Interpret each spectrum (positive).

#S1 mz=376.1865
233.1287; 100% (C13H17N2O2+) / 261.1241; 54% (C14H17N2O3+) / 136.0757; 25% (C8H10NO+) / 116.0701; 23% (C5H10NO2+) / 279.1344; 20% (C14H19N2O4+ (C5H7NO lost)) / 376.1911; 13% / 217.0829; 9% (C8H13N2O5+) / 234.1327; 8% / 245.0761; 8% / 262.1252; 6% / 102.0544; 5% (C4H8NO2+) / 132.1010; 4% / 86.0954; 3% / 119.0490; 3%
Call: Likely Pro-Tyr-Pro, O=C(NC(Cc1ccc(O)cc1)C(=O)N1CCCC1C(=O)O)C1CCCN1 or a close isomer (C19H25N3O5, [M+H]+). RT = 1.0 min.
Ranked candidates for C19H25N3O5 [M+H]+: Pro-Tyr-Pro, O=C(NC(Cc1ccc(O)cc1)C(=O)N1CCCC1C(=O)O)C1CCCN1, p=0.73 | something else, p=0.27

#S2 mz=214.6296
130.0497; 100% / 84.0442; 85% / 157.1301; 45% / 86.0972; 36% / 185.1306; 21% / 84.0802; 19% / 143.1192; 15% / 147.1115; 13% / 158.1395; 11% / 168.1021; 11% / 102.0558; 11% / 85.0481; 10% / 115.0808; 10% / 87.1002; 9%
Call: No annotation. RT = 1.0 min

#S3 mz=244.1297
244.1287; 100% (precursor) / 147.0758; 42% (C5H11N2O3+ (C5H7NO lost)) / 130.0507; 17% (C5H8NO3+) / 227.1027; 13% (C10H15N2O4+ (NH3 lost)) / 86.0981; 9% / 130.0880; 4% / 227.1311; 3% / 129.1019; 3% (C6H13N2O+) / 84.0808; 3% (C5H10N+) / 148.0790; 3% / 155.0799; 3% / 198.1284; 3% / 152.0990; 3% / 217.1431; 3%
Call: Likely formula C10H17N3O4 ([M+H]+, ion C10H18N3O4+). Likely class: Carboxylic acids and derivatives. RT = 1.1 min.
Ranked candidates for C10H17N3O4 [M+H]+: 5-amino-2-(cyclobutylcarbamoylamino)-5-oxopentanoic acid, NC(=O)CCC(NC(=O)NC1CCC1)C(=O)O, p=0.17 | Pro-Gln, NC(=O)CCC(NC(=O)C1CCCN1)C(=O)O, p=0.07 | something else, p=0.76

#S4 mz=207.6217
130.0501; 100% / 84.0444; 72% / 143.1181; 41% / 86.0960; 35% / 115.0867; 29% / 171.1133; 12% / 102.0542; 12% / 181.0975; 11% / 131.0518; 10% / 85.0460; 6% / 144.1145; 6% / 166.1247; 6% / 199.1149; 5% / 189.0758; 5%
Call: No annotation. RT = 1.0 min

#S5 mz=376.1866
233.1288; 100% (C13H17N2O2+) / 261.1241; 56% (C14H17N2O3+) / 136.0756; 36% (C8H10NO+) / 116.0708; 25% (C5H10NO2+) / 279.1342; 21% (C14H19N2O4+ (C5H7NO lost)) / 376.1870; 11% (precursor) / 234.1330; 10% / 245.0771; 9% / 262.1266; 7% / 217.0839; 6% / 86.0958; 4% (C5H12N+) / 119.0470; 3% / 102.0565; 3% / 117.0709; 2%
Call: Likely Pro-Tyr-Pro, O=C(NC(Cc1ccc(O)cc1)C(=O)N1CCCC1C(=O)O)C1CCCN1 or a close isomer (C19H25N3O5, [M+H]+). RT = 1.0 min.
Ranked candidates for C19H25N3O5 [M+H]+: Pro-Tyr-Pro, O=C(NC(Cc1ccc(O)cc1)C(=O)N1CCCC1C(=O)O)C1CCCN1, p=0.74 | something else, p=0.26

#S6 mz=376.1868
233.1294; 100% (C13H17N2O2+) / 261.1242; 57% (C14H17N2O3+) / 136.0760; 36% (C8H10NO+) / 116.0705; 25% (C5H10NO2+) / 279.1335; 23% (C14H19N2O4+ (C5H7NO lost)) / 234.1323; 11% / 376.1899; 11% (precursor) / 262.1253; 7% / 217.0832; 5% (C8H13N2O5+) / 245.0801; 5% (C14H13O4+) / 86.0969; 3% / 137.0812; 3% / 102.0557; 3% / 280.1389; 3%
Call: Likely Pro-Tyr-Pro, O=C(NC(Cc1ccc(O)cc1)C(=O)N1CCCC1C(=O)O)C1CCCN1 or a close isomer (C19H25N3O5, [M+H]+). RT = 1.0 min.
Ranked candidates for C19H25N3O5 [M+H]+: Pro-Tyr-Pro, O=C(NC(Cc1ccc(O)cc1)C(=O)N1CCCC1C(=O)O)C1CCCN1, p=0.74 | something else, p=0.26

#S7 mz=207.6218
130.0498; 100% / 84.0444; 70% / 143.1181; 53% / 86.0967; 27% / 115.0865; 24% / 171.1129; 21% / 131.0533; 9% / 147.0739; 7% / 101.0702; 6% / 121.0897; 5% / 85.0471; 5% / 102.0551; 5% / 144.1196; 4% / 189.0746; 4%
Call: Not annotated. RT = 1.0 min

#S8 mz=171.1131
171.1136; 100% (precursor) / 86.0966; 26% (C5H12N+ (C3H3NO2 lost)) / 126.0924; 12% (C7H12NO+ (CH3NO lost)) / 114.0930; 11% / 98.0970; 5% (C6H12N+ (C2H3NO2 lost)) / 97.0651; 4% (C6H9O+ (C2H6N2O lost)) / 154.0850; 4% / 144.1232; 3% / 75.0537; 3% / 126.0749; 3% / 115.1244; 2% / 88.9550; 2% / 100.0743; 2% / 99.0712; 2%
Call: Likely formula C8H14N2O2 ([M+H]+, ion C8H15N2O2+). Likely class: Carboxylic acids and derivatives. This scan alone may not settle the call. RT = 1.0 min.
Ranked candidates for C8H14N2O2 [M+H]+: CCC(C)C1NC(=O)CNC1=O, p=0.21 | 3-(2-methylpropyl)piperazine-2,5-dione, CC(C)CC1NC(=O)CNC1=O, p=0.16 | 3,3-diethylpiperazine-2,5-dione, CCC1(CC)NC(=O)CNC1=O, p=0.07 | 3-butylpiperazine-2,5-dione, CCCCC1NC(=O)CNC1=O, p=0.04 | something else, p=0.52

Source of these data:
Sample origin: Escherichia coli
Mass spectrometer: maXis 4G
Preparation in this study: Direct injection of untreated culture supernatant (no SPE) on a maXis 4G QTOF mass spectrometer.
Setting: American Gut bloom isolates
Extract: untreated, no SPE
Method: direct injection, maXis 4G
Material: culture supernatant
Title: AMG Bloom Attack untreated supernatant
Keywords: bloom, bacteria, cultures
